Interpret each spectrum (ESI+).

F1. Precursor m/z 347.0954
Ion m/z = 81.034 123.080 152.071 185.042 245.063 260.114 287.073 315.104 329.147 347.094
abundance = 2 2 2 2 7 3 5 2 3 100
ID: Tentative composition C12H20NaO10+. Retention time: 1.5 min.

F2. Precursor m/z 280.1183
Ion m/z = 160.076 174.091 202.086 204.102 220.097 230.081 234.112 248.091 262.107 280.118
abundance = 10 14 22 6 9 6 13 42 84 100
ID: Probably not a sample metabolite as such: calcium adduct ion, CaC11H23NO3Na+. Retention time: 2.7 min.

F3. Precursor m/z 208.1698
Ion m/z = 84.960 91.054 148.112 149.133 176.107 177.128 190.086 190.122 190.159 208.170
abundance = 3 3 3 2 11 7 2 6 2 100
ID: Tentative composition C13H22NO+. Retention time: 3.5 min.

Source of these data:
Source given for the study: environmental samples
Instrument: Q Exactive
Preparation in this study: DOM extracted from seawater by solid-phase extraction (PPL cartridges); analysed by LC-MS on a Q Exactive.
Setting: coral reef
Method: Q Exactive LC-MS
Extract: solid-phase extraction (PPL)
Material: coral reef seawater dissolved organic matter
Study: DOM - Curacao Coral Reef
MassIVE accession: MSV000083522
